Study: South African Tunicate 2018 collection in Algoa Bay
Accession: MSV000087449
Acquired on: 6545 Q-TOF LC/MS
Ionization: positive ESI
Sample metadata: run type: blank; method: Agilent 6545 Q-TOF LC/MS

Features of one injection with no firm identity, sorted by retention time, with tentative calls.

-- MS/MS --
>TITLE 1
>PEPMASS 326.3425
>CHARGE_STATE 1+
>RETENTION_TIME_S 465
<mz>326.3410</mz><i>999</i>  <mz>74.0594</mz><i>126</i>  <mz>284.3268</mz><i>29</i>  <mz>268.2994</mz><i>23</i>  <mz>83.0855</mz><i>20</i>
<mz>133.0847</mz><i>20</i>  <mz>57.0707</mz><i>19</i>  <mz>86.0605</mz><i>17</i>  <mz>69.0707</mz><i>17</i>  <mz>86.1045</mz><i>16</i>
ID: Composition C21H44NO+; not identified further. This scan alone may not settle the call. Estimated probability 0.97.
Peaks: m/z 57.0707 C4H9+; m/z 69.0707 C5H9+; m/z 74.0594 C3H8NO+; m/z 83.0855 C6H11+; m/z 86.0605 C4H8NO+; m/z 268.2994 C18H38N+; m/z 326.3410 precursor

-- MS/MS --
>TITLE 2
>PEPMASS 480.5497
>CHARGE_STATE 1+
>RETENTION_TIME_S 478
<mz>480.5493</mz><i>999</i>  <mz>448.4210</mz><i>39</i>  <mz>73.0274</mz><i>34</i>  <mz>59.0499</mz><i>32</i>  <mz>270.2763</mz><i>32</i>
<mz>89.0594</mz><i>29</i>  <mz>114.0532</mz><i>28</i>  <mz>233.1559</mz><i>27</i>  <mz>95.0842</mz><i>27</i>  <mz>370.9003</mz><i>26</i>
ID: Tentative composition C33H70N+. This scan alone may not settle the call.

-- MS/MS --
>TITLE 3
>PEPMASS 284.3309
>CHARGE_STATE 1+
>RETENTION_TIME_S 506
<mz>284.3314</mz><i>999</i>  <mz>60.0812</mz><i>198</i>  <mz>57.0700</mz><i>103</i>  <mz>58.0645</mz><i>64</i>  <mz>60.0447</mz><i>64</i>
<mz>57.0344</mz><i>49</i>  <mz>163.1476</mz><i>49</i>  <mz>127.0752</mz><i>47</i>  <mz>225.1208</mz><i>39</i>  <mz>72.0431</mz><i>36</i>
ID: Composition C19H42N+; not identified further.
